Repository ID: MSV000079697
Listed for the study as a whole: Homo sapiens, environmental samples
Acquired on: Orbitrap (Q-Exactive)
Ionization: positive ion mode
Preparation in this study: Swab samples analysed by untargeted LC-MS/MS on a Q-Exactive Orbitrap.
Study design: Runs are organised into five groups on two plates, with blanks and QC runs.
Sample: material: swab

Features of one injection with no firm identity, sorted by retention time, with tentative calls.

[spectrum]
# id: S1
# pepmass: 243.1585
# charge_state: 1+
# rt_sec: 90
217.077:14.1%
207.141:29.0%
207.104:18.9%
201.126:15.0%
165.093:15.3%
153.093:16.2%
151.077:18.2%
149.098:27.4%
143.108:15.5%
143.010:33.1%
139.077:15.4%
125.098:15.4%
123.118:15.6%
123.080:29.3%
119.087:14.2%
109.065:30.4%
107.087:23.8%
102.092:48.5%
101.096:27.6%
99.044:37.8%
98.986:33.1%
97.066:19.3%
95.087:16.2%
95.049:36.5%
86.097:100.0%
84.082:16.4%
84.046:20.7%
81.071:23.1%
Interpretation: By mass alone: 123.080 C8H11O+, 109.065 C7H9O+, 101.096 C6H13O+, 99.044 C5H7O2+, 95.049 C6H7O+, 86.097 C5H12N+. Commonly read as 86.097 (leucine or isoleucine immonium), though other structures fit.

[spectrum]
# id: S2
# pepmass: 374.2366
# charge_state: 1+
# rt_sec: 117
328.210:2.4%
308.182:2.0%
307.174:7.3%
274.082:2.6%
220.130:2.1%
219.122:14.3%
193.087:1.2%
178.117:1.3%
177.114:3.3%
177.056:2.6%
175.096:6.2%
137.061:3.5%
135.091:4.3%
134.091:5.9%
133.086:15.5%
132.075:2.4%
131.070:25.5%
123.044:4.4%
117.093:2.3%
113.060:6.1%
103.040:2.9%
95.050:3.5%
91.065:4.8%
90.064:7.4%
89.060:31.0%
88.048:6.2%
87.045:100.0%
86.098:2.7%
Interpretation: By mass alone: 131.070 C6H11O3+, 113.060 C6H9O2+, 89.060 C4H9O2+, 87.045 C4H7O2+. Commonly read as 89.060 (polyethylene glycol unit), though other structures fit. Formula candidates: C19H36NO4S+ (55% of fragment height).

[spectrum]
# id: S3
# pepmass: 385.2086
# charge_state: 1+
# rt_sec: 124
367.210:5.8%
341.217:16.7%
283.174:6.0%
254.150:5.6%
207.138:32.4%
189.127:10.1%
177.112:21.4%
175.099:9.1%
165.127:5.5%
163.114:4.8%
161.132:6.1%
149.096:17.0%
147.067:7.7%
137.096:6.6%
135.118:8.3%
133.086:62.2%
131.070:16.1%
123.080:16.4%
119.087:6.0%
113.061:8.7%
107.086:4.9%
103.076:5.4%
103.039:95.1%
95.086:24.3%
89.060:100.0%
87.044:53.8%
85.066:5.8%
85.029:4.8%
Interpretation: By mass alone: 161.132 C12H17+, 149.096 C10H13O+, 137.096 C9H13O+, 131.070 C6H11O3+, 123.080 C8H11O+, 103.076 C5H11O2+, 103.039 C4H7O3+, 95.086 C7H11+, 89.060 C4H9O2+, 87.044 C4H7O2+. Commonly read as 89.060 (polyethylene glycol unit), though other structures fit.

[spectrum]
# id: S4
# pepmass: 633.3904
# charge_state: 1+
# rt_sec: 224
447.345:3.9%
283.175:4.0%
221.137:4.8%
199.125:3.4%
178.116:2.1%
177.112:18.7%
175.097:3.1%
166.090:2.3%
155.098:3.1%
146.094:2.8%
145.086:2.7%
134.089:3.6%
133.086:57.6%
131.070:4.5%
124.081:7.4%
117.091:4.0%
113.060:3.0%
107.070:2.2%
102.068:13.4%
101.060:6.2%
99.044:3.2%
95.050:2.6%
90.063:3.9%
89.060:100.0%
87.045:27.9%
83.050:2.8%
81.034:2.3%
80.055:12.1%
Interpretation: By mass alone: 101.060 C5H9O2+, 89.060 C4H9O2+, 87.045 C4H7O2+. Commonly read as 89.060 (polyethylene glycol unit), though other structures fit.

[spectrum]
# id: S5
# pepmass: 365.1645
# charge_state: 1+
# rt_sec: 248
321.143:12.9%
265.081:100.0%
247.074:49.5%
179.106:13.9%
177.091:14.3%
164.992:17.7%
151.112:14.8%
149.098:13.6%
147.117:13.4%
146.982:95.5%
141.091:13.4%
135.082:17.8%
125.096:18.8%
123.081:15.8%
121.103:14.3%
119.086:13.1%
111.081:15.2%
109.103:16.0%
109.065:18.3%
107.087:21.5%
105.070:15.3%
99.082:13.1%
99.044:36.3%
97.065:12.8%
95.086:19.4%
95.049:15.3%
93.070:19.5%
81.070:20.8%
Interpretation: By mass alone: 151.112 C10H15O+, 147.117 C11H15+, 125.096 C8H13O+, 123.081 C8H11O+, 119.086 C9H11+, 111.081 C7H11O+, 109.065 C7H9O+, 105.070 C8H9+, 99.044 C5H7O2+, 97.065 C6H9O+, 95.086 C7H11+, 95.049 C6H7O+, 93.070 C7H9+, 81.070 C6H9+.

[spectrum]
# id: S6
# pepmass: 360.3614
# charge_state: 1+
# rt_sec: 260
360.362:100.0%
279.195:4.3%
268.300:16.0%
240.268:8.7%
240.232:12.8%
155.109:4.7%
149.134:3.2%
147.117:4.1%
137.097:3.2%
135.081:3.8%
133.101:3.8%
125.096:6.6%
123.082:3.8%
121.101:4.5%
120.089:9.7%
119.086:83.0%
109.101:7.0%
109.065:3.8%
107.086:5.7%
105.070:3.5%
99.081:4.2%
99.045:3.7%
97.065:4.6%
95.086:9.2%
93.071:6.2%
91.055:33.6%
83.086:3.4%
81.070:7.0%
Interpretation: Ion formula probably C25H46N+.
Peak formulas, by exact mass: 81.070 C6H9+ | 83.086 C6H11+ | 91.055 C7H7+ | 95.086 C7H11+ | 105.070 C8H9+ | 107.086 C8H11+ | 109.101 C8H13+ | 119.086 C9H11+ | 121.101 C9H13+ | 147.117 C11H15+ | 240.268 C16H34N+ | 268.300 C18H38N+ loss of C7H8 | 360.362 precursor

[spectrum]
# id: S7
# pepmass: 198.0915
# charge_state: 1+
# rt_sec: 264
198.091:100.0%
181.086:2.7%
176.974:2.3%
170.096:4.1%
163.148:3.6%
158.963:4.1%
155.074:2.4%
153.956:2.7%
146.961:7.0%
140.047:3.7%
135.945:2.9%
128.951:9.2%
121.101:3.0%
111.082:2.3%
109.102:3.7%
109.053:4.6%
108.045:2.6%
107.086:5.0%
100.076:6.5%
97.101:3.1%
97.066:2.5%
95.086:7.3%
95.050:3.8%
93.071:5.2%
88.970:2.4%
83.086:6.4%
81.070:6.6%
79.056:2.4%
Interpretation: Composition C13H12NO+; not identified further. This scan alone may not settle the call.

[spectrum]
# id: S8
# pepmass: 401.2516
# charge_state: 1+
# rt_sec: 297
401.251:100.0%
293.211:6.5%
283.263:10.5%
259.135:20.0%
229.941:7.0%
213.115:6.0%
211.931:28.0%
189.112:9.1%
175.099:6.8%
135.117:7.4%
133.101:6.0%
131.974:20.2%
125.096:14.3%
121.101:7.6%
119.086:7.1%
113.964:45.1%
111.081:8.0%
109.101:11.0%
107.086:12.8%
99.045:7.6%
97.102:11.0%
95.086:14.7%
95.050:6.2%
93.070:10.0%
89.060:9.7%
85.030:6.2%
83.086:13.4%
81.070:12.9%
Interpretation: By mass alone: 135.117 C10H15+, 125.096 C8H13O+, 121.101 C9H13+, 119.086 C9H11+, 111.081 C7H11O+, 109.101 C8H13+, 107.086 C8H11+, 99.045 C5H7O2+, 97.102 C7H13+, 95.086 C7H11+, 95.050 C6H7O+, 93.070 C7H9+, 89.060 C4H9O2+, 83.086 C6H11+, 81.070 C6H9+. Commonly read as 89.060 (polyethylene glycol unit), though other structures fit.

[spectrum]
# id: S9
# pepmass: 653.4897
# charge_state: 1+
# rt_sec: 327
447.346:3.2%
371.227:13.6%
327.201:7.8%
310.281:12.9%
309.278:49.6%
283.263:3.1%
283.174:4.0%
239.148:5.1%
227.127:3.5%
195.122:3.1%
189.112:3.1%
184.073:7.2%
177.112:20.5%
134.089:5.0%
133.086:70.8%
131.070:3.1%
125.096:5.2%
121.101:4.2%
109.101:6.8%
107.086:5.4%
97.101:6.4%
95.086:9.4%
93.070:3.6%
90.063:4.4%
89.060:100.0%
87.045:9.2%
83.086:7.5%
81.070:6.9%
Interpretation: By mass alone: 125.096 C8H13O+, 109.101 C8H13+, 107.086 C8H11+, 97.101 C7H13+, 95.086 C7H11+, 89.060 C4H9O2+, 87.045 C4H7O2+, 83.086 C6H11+, 81.070 C6H9+. Commonly read as 89.060 (polyethylene glycol unit), though other structures fit.

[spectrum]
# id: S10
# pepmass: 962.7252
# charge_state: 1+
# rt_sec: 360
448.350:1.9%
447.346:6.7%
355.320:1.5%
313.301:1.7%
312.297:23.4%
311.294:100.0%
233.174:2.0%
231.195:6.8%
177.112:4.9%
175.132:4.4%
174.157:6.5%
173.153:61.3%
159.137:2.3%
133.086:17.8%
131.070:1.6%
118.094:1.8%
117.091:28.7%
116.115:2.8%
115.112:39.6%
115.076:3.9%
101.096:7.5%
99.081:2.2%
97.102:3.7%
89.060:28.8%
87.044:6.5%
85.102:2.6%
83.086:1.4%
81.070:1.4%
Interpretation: By mass alone: 117.091 C6H13O2+, 115.112 C7H15O+, 101.096 C6H13O+, 89.060 C4H9O2+, 87.044 C4H7O2+. Commonly read as 89.060 (polyethylene glycol unit), though other structures fit.

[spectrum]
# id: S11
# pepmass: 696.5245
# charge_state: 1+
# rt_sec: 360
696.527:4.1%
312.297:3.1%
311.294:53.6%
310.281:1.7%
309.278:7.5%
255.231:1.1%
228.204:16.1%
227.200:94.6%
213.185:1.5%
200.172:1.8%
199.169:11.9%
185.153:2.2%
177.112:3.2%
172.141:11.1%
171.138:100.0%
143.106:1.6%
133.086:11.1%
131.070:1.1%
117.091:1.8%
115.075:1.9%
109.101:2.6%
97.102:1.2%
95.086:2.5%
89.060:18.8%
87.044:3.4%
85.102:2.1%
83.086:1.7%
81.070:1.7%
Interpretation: Likely CCCCCCCCCCCC(=O)OCCOCCOCCOCCOCCOCCOCCOCCOC(=O)CCCCCCC or a close isomer (C36H70O11, [M+NH4]+). Class: Fatty Acyls.
Peak formulas, by exact mass: 89.060 C4H9O2+ | 171.138 C10H19O2+ | 199.169 C12H23O2+ | 227.200 C14H27O2+ | 309.278 C20H37O2+ | 311.294 C20H39O2+ | 696.527 precursor
Possible structures for C36H70O11 [M+NH4]+ (probability): CCCCCCCCCCCC(=O)OCCOCCOCCOCCOCCOCCOCCOCCOC(=O)CCCCCCC: 71% | CCCCCCCCCCCC(=O)OCCOCCOCCOCCOCCOCCOCCOCCOC(=O)C(CC)CCCC: 6% | other: 23%

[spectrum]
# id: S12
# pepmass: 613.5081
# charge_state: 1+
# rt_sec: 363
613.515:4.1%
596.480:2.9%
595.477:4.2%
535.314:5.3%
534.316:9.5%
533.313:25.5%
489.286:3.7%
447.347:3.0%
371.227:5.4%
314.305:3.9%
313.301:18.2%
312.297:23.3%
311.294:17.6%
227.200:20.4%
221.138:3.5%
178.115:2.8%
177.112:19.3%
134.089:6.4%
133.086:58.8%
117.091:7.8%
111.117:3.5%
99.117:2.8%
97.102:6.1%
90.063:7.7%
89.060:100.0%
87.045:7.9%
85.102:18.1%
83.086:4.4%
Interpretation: Ion C32H70NO9+, likely [M+NH4]+ of C32H66O9; structure open. Class: Organooxygen compounds. What was isolated is the M+1 isotope of that ion.

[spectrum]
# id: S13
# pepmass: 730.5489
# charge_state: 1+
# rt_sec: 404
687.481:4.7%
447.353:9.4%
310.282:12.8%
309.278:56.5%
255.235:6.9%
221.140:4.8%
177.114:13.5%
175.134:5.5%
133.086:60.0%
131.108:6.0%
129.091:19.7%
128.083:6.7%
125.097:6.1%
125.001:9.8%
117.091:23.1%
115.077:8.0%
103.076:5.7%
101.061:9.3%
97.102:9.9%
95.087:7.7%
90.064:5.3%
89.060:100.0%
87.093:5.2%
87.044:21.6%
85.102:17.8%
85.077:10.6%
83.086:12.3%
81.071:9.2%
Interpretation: By mass alone: 129.091 C7H13O2+, 117.091 C6H13O2+, 89.060 C4H9O2+, 87.044 C4H7O2+, 85.102 C6H13+, 85.077 C4H9N2+, 83.086 C6H11+. Commonly read as 89.060 (polyethylene glycol unit), though other structures fit.

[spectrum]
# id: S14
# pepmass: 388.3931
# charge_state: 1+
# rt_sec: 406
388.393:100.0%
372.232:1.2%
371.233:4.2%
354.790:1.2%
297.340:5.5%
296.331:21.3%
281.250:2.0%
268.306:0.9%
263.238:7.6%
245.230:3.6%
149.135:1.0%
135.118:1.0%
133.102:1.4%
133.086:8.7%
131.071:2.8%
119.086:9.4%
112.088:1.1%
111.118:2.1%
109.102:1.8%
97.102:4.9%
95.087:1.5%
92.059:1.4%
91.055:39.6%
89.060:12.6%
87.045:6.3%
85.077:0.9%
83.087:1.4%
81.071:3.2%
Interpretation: Ion C27H50N+, likely [M]+ of C27H50N; structure open. Class: Benzene and substituted derivatives.
Peak formulas, by exact mass: 91.055 C7H7+ | 119.086 C9H11+ | 296.331 C20H42N+ loss of C7H8 | 388.393 precursor
Possible structures (probability): N-Benzyldimethylstearyl ammonium, CCCCCCCCCCCCCCCCCC[N+](C)(C)Cc1ccccc1 as [M]+: 47% | CCCCCCCCCCCCCCCCCCNC(C)Cc1ccccc1 as [M+H]+: 7% | hexadecyl-dimethyl-(1-phenylpropan-2-yl)azanium, CCCCCCCCCCCCCCCC[N+](C)(C)C(C)Cc1ccccc1 as [M]+: 4% | other: 42%

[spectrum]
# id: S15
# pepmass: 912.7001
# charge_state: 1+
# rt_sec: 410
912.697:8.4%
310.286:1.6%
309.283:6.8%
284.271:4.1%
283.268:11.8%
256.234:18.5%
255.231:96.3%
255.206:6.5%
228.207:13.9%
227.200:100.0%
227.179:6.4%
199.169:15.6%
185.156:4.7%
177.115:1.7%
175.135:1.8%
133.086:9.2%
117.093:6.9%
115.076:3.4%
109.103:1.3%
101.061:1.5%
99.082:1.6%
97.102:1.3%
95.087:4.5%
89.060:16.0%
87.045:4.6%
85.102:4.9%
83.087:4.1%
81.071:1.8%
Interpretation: By mass alone: 89.060 C4H9O2+. Commonly read as 89.060 (polyethylene glycol unit), though other structures fit.

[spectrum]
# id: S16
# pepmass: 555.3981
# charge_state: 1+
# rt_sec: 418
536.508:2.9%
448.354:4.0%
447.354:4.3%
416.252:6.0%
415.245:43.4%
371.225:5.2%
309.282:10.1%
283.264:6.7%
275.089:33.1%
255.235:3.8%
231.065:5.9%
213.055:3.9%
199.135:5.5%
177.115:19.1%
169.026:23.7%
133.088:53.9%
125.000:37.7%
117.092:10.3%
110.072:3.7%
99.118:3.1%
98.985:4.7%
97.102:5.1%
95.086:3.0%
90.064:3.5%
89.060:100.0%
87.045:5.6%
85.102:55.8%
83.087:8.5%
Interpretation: Ion C28H60O8P+, likely [M+H]+ of C28H59O8P; structure open. Class: Organic phosphoric acids and derivatives.
Peak formulas, by exact mass: 85.102 C6H13+ | 97.102 C7H13+ | 125.000 C2H6O4P+ | 169.026 C4H10O5P+ | 275.089 C8H20O8P+ | 283.264 C18H35O2+ | 415.245 C18H40O8P+
Possible structures for C28H59O8P [M+H]+ (probability): bis[2-(2-decoxyethoxy)ethyl] hydrogen phosphate, CCCCCCCCCCOCCOCCOP(=O)(O)OCCOCCOCCCCCCCCCC: 48% | other: 52%

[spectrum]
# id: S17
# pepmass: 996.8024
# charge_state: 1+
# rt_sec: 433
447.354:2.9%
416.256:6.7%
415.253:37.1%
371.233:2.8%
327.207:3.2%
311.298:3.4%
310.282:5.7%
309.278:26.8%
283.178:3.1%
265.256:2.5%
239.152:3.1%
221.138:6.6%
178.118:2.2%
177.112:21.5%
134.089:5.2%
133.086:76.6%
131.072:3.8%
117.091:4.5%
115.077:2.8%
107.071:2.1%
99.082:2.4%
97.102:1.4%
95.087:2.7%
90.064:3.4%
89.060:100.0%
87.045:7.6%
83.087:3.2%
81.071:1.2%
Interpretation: By mass alone: 89.060 C4H9O2+, 87.045 C4H7O2+. Commonly read as 89.060 (polyethylene glycol unit), though other structures fit.

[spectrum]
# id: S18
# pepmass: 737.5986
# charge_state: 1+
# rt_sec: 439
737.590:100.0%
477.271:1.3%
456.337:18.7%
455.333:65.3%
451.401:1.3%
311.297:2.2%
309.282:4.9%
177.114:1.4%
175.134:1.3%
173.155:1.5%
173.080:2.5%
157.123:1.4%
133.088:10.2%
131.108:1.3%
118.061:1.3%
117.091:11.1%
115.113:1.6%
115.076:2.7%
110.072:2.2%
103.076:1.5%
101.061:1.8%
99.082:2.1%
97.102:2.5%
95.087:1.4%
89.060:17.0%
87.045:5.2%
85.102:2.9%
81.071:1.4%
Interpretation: By mass alone: 117.091 C6H13O2+, 89.060 C4H9O2+. Commonly read as 89.060 (polyethylene glycol unit), though other structures fit.

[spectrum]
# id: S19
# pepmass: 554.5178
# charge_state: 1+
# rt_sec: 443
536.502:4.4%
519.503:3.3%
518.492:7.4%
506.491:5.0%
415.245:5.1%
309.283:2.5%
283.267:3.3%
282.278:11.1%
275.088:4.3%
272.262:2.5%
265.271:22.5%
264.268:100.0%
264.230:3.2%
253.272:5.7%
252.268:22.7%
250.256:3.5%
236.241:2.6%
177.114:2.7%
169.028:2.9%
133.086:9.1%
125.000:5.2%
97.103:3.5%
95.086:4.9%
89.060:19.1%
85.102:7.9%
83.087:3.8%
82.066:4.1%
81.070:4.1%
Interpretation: By mass alone: 89.060 C4H9O2+. Commonly read as 89.060 (polyethylene glycol unit), though other structures fit.
